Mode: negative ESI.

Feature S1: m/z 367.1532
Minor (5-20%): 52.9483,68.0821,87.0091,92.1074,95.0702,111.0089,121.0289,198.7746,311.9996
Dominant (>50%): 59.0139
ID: Tentative formulas, best first: C15H28O8P- (score 0.56, explains 55%); C22H23O5- (score 0.26, explains 55%). Top candidate: [M-H]- of C15H29O8P. Under C15H28O8P-: assigned ions: 121.0289 C7H5O2-, 111.0089 C5H3O3-, 87.0091 C3H3O3-, 59.0139 C2H3O2-. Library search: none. Energy setting: 27.5.

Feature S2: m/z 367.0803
Trace (<5%): 72.9930 [C2HO3-],73.0296 [C3H5O2-],117.9107,123.0452 [C7H7O2-],125.0244,133.0294 [C8H5O2-],167.0344 [C8H7O4-],168.0431,169.0514,174.1423,187.0407 [C11H7O3- (C3H13ClO6 lost)],202.0631,217.0867,276.8819,329.0871,331.1068
Minor (5-20%): 61.9884,85.0297 [C4H5O2-],89.0244 [C3H5O3-],101.0246 [C4H5O3-],113.0248 [C5H5O3-],119.0348 [C4H7O4-],161.0451 [C6H9O5-]
Major (20-50%): 71.0138 [C3H3O2-],153.0193 [C7H5O4-],307.1399
Dominant (>50%): 59.0139 [C2H3O2-],75.0087 [C2H3O3-]
ID: Best ion formula, uncertain: C14H20ClO9-. Estimated probability 0.69. Energy setting: 27.5.

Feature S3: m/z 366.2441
Trace (<5%): 59.0139,120.0461,131.9632,132.0458 [C8H6NO- from *C(=O)NCc1ccccc1],146.0610 [C9H8NO- from *CC(=O)NCc1ccccc1],189.0959,303.9888
Dominant (>50%): 148.0771 [C9H10NO- from *CC(=O)NCc1ccccc1],366.2444 [precursor]
ID: [M-H]- of C24H33NO2, probably N-benzyl-3-(3,5-ditert-butyl-4-hydroxyphenyl)propanamide, CC(C)(C)c1cc(CCC(=O)NCc2ccccc2)cc(C(C)(C)C)c1O. Likely class: Benzene and substituted derivatives. Estimated probability 0.72. Energy setting: 27.5.
Candidates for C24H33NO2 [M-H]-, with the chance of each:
- 72% N-benzyl-3-(3,5-ditert-butyl-4-hydroxyphenyl)propanamide, CC(C)(C)c1cc(CCC(=O)NCc2ccccc2)cc(C(C)(C)C)c1O
- 28% something else

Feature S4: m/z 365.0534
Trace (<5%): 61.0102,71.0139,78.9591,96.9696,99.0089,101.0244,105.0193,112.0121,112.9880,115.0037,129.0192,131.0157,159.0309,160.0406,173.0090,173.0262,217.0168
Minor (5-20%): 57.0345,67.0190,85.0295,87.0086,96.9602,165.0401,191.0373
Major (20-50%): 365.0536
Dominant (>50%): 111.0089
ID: Small ions: 111.0089 C5H3O3-, 87.0086 C3H3O3-, 85.0295 C4H5O2-, 67.0190 C4H3O-, 57.0345 C3H5O-. No confident formula. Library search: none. Energy setting: 27.5.

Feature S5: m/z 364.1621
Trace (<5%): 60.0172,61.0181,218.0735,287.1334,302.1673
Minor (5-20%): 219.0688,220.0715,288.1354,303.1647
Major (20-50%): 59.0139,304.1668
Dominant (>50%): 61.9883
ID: Small ions: 59.0139 C2H3O2-. No confident formula. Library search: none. Energy setting: 27.5.

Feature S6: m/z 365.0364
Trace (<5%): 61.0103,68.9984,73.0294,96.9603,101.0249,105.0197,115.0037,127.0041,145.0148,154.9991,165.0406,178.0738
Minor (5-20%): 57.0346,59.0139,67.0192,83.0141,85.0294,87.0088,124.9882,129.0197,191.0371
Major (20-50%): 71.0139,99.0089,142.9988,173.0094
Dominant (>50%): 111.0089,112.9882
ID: Tentative formulas, best first: C12H13O13- (score 0.90, explains 91%). Top candidate: [M-H]- of C12H14O13. Under C12H13O13-: assigned ions: 173.0094 C6H5O6-, 165.0406 C5H9O6-, 142.9988 C5H3O5-, 129.0197 C5H5O4-, 115.0037 C4H3O4-, 112.9882 C4HO4-, 111.0089 C5H3O3-, 99.0089 C4H3O3-, 87.0088 C3H3O3-, 85.0294 C4H5O2-, 83.0141 C4H3O2-, 71.0139 C3H3O2-, 67.0192 C4H3O-, 59.0139 C2H3O2-, 57.0346 C3H5O-. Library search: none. Energy setting: 27.5.

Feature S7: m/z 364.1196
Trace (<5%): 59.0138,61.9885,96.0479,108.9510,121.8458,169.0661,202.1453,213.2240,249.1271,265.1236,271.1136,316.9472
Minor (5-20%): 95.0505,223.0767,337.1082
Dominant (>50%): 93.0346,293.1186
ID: Tentative formulas, best first: C21H18NO5- (score 0.79, explains 79%). Top candidate: [M-H]- of C21H19NO5. Under C21H18NO5-: assigned ions: 337.1082 C20H17O5-, 293.1186 C19H17O3-, 223.0767 C15H11O2-, 169.0661 C12H9O-, 95.0505 C6H7O-, 93.0346 C6H5O-. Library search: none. Energy setting: 27.5.

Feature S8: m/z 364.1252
Trace (<5%): 71.0502 [C4H7O-],87.0453,111.0090,114.0199,216.0883,276.1096
Minor (5-20%): 61.9884,72.0092 [C2H2NO2-],144.0305 [C5H6NO4-],147.0665 [C6H11O4-],156.0672 [C7H10NO3-],304.1045 [C12H18NO8- (C2H4O2 lost)]
Major (20-50%): 59.0139 [C2H3O2-],84.0091 [C3H2NO2-]
Dominant (>50%): 142.0511 [C6H8NO3-]
ID: Best ion formula, uncertain: C14H22NO10-. Estimated probability 0.79. Energy setting: 27.5.

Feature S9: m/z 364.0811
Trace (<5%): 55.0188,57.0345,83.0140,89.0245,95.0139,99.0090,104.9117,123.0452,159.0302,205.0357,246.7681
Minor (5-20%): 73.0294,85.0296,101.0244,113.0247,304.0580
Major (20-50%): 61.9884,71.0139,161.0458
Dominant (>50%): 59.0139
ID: Tentative formulas, best first: C13H19NO9P- (score 0.51, explains 96%); C20H14NO6- (score 0.09, explains 89%). Under C13H19NO9P-: peaks explained: 304.0580 C11H15NO7P-, 161.0458 C6H9O5-, 113.0247 C5H5O3-, 101.0244 C4H5O3-, 85.0296 C4H5O2-, 83.0140 C4H3O2-, 73.0294 C3H5O2-, 71.0139 C3H3O2-, 59.0139 C2H3O2-. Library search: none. Energy setting: 27.5.

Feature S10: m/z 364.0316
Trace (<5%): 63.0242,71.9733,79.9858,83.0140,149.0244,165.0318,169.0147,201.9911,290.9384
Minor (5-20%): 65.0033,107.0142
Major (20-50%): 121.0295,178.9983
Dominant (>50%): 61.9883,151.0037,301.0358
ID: Tentative formulas, best first: C15H10NO10- (score 0.69, explains 91%); C16H14NO5S2- (score 0.23, explains 91%). Under C15H10NO10-: main product ions: 121.0295 C7H5O2-, 65.0033 C4HO-, 63.0242 C5H3-. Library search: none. Energy setting: 27.5.

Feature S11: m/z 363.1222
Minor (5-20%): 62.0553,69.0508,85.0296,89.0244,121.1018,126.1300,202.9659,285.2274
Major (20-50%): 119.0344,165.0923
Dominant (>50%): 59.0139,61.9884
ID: Small ions: 121.1018 C9H13-, 89.0244 C3H5O3-, 85.0296 C4H5O2-, 59.0139 C2H3O2-. Tentative formulas, best first: C14H23N2O7S- (score 0.19, explains 74%). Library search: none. Energy setting: 27.5.

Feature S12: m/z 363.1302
Minor (5-20%): 57.0348 [C3H5O-],73.0297 [C3H5O2-],83.0140 [C4H3O2-],85.0297 [C4H5O2-],87.0092 [C3H3O3-],96.9694,99.0087 [C4H3O3-],101.0246 [C4H5O3-],103.0040 [C3H3O4-],113.0242 [C5H5O3-],119.0350 [C4H7O4-],123.0453 [C7H7O2-],127.0212,141.0562 [C7H9O3-],145.0146 [C5H5O5-],161.0459 [C6H9O5-],163.0248 [C5H7O6-],217.0159,303.1088 [C13H19O8- (C2H4O2 lost)],363.1305 [precursor]
Major (20-50%): 71.0138 [C3H3O2-],89.0246 [C3H5O3-],96.9602,97.0659 [C6H9O-],127.0038 [C5H3O4-],189.0214
Dominant (>50%): 59.0140 [C2H3O2-],111.0090 [C5H3O3-]
ID: Best ion formula, uncertain: C15H23O10-. Estimated probability 0.88. Energy setting: 27.5.

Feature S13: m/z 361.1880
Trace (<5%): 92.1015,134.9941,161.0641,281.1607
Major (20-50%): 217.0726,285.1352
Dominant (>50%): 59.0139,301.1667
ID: Neutral losses: C2H4O2 to 301.1667. Tentative formulas, best first: C18H25N4O4- (score 0.62, explains 86%). Top candidate: [M-H]- of C18H26N4O4. Under C18H25N4O4-: fragments: 301.1667 C16H21N4O2-, 285.1352 C15H17N4O2-, 217.0726 C10H9N4O2-, 59.0139 C2H3O2-. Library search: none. Energy setting: 27.5.

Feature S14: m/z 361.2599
Trace (<5%): 85.8933,280.2831
Dominant (>50%): 59.0139 [C2H3O2-]
ID: Best ion formula, uncertain: C19H37O6-. Estimated probability 0.89. Energy setting: 27.5.

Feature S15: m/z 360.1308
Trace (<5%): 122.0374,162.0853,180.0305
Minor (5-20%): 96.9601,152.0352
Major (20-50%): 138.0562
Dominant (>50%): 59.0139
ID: Small ions: 138.0562 C7H8NO2-, 59.0139 C2H3O2-. Tentative formulas, best first: C15H22NO9- (score 0.47, explains 86%); C16H26NO4S2- (score 0.22, explains 96%). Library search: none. Energy setting: 27.5.

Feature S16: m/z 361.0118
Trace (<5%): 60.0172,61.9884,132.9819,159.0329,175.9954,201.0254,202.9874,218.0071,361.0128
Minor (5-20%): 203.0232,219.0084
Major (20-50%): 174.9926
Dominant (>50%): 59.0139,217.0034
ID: Small ions: 59.0139 C2H3O2-. Tentative formulas, best first: C8H14N2O10PS- (score 0.10, explains 89%). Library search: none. Energy setting: 27.5.

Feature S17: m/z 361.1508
Trace (<5%): 64.0194,73.0295,88.9883,127.0204,139.0398,139.0593,167.0715,169.0012,325.0957
Minor (5-20%): 57.0346 [C3H5O-],85.0295 [C4H5O2-],87.0085 [C3H3O3-],89.0245 [C3H5O3-],101.0246 [C4H5O3-],113.0244 [C5H5O3-],123.0816 [C8H11O-],138.0559,139.0037,141.0924 [C8H13O2-],181.9971,285.1351 [C14H21O6- (C2H4O3 lost)]
Major (20-50%): 145.0297 [C9H5O2-],361.1498 [precursor]
Dominant (>50%): 59.0139 [C2H3O2-],71.0138 [C3H3O2-],197.9922,199.0000,329.1248 [C15H21O8- (CH4O lost)]
ID: Likely formula C16H26O9 ([M-H]-, ion C16H25O9-). Estimated probability 0.96. Energy setting: 27.5.

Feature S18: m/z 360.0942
Minor (5-20%): 59.0139 [C2H3O2-],108.0219 [C6H4O2-•]
Dominant (>50%): 138.0198 [C6H4NO3-]
ID: Tentatively p-Nitrophenyl-alpha-galactopyranoside, O=[N+]([O-])c1ccc(OC2OC(CO)C(O)C(O)C2O)cc1 or a related isomer (C12H15NO8, [M+CH3COO]-). Estimated probability 0.52. Energy setting: 27.5.
Candidates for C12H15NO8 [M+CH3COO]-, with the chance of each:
- 52% p-Nitrophenyl-alpha-galactopyranoside, O=[N+]([O-])c1ccc(OC2OC(CO)C(O)C(O)C2O)cc1
- 24% O=[N+]([O-])c1ccccc1OC1OC(CO)C(O)C(O)C1O
- 24% something else

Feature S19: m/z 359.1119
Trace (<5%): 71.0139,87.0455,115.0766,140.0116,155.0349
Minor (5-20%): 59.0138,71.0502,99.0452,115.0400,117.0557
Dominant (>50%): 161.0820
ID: Small ions: 117.0557 C5H9O3-, 115.0400 C5H7O3-, 99.0452 C5H7O2-, 71.0502 C4H7O-, 59.0138 C2H3O2-. Tentative formulas, best first: C12H24O10P- (score 0.44, explains 100%); C19H19O7- (score 0.39, explains 100%). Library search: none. Energy setting: 27.5.

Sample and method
Source given for the study: Cercis glabra
Acquired on: Q Exactive
Title: Reference metabolome of Cercis glabra, several tissues, redundant spectra removed
